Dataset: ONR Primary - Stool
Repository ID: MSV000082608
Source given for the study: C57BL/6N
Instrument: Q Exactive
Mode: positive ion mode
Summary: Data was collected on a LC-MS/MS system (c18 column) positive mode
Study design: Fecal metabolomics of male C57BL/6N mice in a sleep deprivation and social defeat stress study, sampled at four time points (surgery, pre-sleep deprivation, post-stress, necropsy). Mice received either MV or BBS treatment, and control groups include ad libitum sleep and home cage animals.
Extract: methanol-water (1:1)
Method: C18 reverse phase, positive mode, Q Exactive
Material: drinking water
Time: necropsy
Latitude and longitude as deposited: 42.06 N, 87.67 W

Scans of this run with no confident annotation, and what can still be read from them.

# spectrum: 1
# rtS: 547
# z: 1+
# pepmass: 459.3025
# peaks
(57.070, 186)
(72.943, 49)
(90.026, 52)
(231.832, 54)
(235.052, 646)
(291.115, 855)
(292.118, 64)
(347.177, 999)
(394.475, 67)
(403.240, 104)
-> C28H44O3P+; most likely C28H43O3P as [M+H]+. No structure assigned.
Chance of each structure for C28H43O3P [M+H]+: bis(2,4-ditert-butylphenyl) hydrogen phosphite, CC(C)(C)c1ccc(OP(O)Oc2ccc(C(C)(C)C)cc2C(C)(C)C)c(C(C)(C)C)c1 (49%); bis(3,5-ditert-butylphenyl) hydrogen phosphite, CC(C)(C)c1cc(OP(O)Oc2cc(C(C)(C)C)cc(C(C)(C)C)c2)cc(C(C)(C)C)c1 (3%); bis(3,4-ditert-butylphenyl) hydrogen phosphite, CC(C)(C)c1ccc(OP(O)Oc2ccc(C(C)(C)C)c(C(C)(C)C)c2)cc1C(C)(C)C (3%); not listed (45%)
Annotated peaks: m/z 57.070 C4H9+; m/z 235.052 C12H12O3P+; m/z 291.115 C16H20O3P+; m/z 347.177 C20H28O3P+; m/z 403.240 C24H36O3P+ loss of C4H8

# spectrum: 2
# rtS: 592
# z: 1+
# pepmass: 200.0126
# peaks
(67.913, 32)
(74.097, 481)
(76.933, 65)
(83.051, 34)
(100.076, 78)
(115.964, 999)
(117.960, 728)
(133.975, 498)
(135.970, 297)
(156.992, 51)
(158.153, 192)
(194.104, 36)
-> Likely inorganic or metal-containing ion.

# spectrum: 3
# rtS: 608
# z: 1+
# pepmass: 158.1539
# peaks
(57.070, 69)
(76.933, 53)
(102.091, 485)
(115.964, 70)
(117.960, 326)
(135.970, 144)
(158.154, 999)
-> C9H20NO+; most likely C9H19NO as [M+H]+. No structure assigned.

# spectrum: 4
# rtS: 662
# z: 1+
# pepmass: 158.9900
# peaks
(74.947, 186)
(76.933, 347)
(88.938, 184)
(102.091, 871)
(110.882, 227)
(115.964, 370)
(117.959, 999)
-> Likely inorganic or metal-containing ion. This scan alone may not settle the call.

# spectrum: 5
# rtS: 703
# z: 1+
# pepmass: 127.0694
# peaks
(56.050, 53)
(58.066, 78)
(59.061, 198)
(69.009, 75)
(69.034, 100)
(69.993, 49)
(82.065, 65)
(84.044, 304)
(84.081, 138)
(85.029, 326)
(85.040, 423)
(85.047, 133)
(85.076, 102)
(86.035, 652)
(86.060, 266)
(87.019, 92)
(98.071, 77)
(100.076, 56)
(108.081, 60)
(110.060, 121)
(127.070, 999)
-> No confident formula. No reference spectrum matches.

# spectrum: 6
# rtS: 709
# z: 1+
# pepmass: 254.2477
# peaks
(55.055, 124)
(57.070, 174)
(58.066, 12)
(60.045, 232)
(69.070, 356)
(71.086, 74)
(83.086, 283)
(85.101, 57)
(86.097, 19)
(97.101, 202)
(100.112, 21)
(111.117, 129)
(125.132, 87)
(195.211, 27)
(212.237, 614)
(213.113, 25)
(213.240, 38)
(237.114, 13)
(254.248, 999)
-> C16H32NO+; most likely C16H31NO as [M+H]+. No structure assigned.
Annotated peaks: m/z 55.055 C4H7+; m/z 57.070 C4H9+; m/z 60.045 C2H6NO+; m/z 69.070 C5H9+; m/z 71.086 C5H11+; m/z 83.086 C6H11+; m/z 85.101 C6H13+; m/z 97.101 C7H13+; m/z 111.117 C8H15+; m/z 125.132 C9H17+; m/z 195.211 C14H27+ loss of C2H5NO; m/z 212.237 C14H30N+ loss of C2H2O; m/z 254.248 C16H32NO+ (precursor)

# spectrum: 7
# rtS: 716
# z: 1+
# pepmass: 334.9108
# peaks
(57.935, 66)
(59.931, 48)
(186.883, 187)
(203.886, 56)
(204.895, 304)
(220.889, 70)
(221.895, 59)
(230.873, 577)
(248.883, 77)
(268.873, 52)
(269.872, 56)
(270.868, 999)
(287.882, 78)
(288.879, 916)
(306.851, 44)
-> Likely inorganic or metal-containing ion.

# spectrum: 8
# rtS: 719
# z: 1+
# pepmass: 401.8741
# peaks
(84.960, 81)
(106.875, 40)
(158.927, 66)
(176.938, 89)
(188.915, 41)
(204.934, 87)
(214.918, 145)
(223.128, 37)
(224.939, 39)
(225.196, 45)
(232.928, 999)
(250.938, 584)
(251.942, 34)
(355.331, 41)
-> Likely inorganic or metal-containing ion.

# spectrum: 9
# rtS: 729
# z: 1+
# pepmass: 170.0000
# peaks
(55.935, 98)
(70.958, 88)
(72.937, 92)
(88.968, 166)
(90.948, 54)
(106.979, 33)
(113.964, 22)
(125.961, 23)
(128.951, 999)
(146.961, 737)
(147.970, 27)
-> Likely inorganic or metal-containing ion.
